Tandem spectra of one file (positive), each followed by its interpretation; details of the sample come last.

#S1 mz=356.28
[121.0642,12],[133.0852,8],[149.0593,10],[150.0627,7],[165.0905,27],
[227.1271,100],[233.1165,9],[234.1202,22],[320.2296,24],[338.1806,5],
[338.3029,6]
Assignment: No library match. No formula scored well. Small ions: 133.0852 C6H13O3+, 121.0642 C8H9O+. Observed at 11.4 min.

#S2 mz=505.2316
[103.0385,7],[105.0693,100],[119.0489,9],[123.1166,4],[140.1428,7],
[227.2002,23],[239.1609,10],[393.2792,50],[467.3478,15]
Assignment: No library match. No formula scored well. Small ions: 140.1428 C9H18N+, 105.0693 C8H9+, 103.0385 C4H7O3+. Observed at 11.5 min.

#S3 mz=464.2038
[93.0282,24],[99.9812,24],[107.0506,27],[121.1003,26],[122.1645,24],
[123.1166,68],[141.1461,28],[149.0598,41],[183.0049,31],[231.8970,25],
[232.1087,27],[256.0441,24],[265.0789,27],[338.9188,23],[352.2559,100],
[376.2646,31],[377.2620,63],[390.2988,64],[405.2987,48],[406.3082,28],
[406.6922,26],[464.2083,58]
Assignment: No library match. No formula scored well. Small ions: 123.1166 C9H15+, 121.1003 C9H13+. Observed at 11.5 min.

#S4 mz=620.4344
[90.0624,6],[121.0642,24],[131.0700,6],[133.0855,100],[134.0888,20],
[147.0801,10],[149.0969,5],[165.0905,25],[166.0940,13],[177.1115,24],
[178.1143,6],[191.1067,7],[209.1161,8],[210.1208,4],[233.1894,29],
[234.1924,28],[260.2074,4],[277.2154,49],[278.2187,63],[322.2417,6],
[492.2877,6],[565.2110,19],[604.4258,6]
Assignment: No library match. No formula scored well. Small ions: 133.0855 C6H13O3+, 131.0700 C6H11O3+, 121.0642 C8H9O+. Possible markers: 133.0855 (polyethylene glycol unit). Observed at 11.6 min.

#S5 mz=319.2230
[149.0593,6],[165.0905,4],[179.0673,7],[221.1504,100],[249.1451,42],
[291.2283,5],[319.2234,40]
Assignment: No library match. No formula scored well. Observed at 11.6 min.

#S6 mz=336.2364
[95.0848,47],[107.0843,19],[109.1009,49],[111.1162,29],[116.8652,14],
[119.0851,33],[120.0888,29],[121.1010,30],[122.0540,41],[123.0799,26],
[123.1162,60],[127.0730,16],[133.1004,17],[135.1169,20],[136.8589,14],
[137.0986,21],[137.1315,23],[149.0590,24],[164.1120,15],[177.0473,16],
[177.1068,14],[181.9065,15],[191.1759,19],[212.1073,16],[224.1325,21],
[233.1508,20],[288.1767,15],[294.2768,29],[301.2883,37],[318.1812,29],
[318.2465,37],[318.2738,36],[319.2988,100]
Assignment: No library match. No formula scored well. Small ions: 137.1315 C10H17+, 135.1169 C10H15+, 133.1004 C10H13+, 123.1162 C9H15+, 123.0799 C8H11O+, 121.1010 C9H13+, 119.0851 C9H11+, 111.1162 C8H15+, 109.1009 C8H13+, 95.0848 C7H11+. Observed at 11.6 min.

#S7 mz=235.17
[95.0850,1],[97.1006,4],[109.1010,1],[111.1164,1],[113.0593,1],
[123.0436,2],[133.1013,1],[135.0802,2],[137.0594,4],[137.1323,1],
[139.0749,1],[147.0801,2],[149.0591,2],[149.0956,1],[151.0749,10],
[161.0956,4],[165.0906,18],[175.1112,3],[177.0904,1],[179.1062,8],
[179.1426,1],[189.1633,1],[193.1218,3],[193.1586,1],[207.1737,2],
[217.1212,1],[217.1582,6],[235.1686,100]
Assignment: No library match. No formula scored well. Small ions: 149.0956 C10H13O+, 135.0802 C9H11O+, 133.1013 C10H13+, 123.0436 C7H7O2+, 113.0593 C6H9O2+, 111.1164 C8H15+, 97.1006 C7H13+, 95.0850 C7H11+. Observed at 11.7 min.

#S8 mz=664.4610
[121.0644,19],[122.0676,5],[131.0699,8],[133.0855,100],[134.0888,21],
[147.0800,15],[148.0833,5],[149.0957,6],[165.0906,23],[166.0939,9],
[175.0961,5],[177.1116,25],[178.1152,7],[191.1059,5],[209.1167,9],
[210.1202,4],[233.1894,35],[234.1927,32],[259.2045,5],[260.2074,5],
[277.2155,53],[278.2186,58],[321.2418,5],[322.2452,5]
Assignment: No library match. No formula scored well. Small ions: 149.0957 C10H13O+, 133.0855 C6H13O3+, 131.0699 C6H11O3+, 121.0644 C8H9O+. Possible markers: 133.0855 (polyethylene glycol unit). Observed at 11.7 min.

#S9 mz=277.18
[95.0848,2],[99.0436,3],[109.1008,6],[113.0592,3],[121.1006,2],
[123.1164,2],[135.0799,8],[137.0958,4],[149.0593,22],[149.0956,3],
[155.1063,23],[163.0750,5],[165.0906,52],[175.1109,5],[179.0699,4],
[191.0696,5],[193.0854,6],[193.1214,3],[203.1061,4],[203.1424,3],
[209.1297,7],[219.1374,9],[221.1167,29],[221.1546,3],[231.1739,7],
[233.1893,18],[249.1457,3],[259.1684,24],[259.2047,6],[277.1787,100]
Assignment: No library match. No formula scored well. Small ions: 155.1063 C9H15O2+, 149.0956 C10H13O+, 137.0958 C9H13O+, 135.0799 C9H11O+, 113.0592 C6H9O2+, 109.1008 C8H13+, 99.0436 C5H7O2+. Observed at 11.7 min.

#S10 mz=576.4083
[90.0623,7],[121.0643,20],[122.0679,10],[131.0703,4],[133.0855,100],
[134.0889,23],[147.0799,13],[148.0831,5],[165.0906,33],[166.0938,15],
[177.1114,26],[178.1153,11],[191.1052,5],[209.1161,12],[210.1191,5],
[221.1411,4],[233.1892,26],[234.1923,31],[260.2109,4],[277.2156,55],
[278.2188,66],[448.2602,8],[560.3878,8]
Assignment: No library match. No formula scored well. Small ions: 133.0855 C6H13O3+, 121.0643 C8H9O+. Possible markers: 133.0855 (polyethylene glycol unit). Observed at 11.9 min.

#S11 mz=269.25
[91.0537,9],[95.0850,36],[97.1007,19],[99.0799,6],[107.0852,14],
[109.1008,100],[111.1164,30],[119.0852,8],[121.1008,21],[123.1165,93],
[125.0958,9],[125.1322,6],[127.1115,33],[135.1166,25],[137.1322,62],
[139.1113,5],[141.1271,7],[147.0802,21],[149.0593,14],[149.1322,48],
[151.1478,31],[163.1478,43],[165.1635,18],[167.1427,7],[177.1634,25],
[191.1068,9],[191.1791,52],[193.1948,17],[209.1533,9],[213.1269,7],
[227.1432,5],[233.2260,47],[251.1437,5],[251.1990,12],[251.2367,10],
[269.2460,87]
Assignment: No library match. No formula scored well. Observed at 12.0 min.

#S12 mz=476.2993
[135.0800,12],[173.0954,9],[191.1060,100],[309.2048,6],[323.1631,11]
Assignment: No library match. No formula scored well. Small ions: 135.0800 C9H11O+. Observed at 12.0 min.

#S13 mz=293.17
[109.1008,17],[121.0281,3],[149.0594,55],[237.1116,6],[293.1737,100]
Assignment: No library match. No formula scored well. Small ions: 109.1008 C8H13+. Observed at 12.2 min.

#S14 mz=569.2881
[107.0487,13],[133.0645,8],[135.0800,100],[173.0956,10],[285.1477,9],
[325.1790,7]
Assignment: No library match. No formula scored well. Small ions: 135.0800 C9H11O+, 107.0487 C7H7O+. Observed at 12.3 min.

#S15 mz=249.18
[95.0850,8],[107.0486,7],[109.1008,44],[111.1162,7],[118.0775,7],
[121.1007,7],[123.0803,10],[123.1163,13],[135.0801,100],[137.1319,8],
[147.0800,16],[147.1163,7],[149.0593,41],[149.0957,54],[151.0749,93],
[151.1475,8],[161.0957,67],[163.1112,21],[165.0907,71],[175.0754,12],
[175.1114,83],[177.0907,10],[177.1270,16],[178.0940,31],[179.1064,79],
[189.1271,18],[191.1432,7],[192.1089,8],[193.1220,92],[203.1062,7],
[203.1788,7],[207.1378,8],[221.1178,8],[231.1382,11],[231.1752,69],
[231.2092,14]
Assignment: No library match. No formula scored well. Small ions: 151.1475 C11H19+, 137.1319 C10H17+, 111.1162 C8H15+, 95.0850 C7H11+. Observed at 12.3 min.

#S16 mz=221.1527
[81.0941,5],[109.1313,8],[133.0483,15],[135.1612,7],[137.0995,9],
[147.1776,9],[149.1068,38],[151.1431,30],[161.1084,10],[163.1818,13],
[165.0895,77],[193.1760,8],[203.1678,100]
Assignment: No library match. No formula scored well. Small ions: 149.1068 C9H13N2+. Observed at 12.3 min.

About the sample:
Organism: Homo sapiens
Mass spectrometer: LTQ Orbitrap Velos
This injection: time: 12 h; treatment: mock infection; method: lipidomics, positive mode, HSS T3 column, LTQ Orbitrap Velos; material: primary human microvascular endothelial cells; extract: MPLEx chloroform phase (lipids)
Title: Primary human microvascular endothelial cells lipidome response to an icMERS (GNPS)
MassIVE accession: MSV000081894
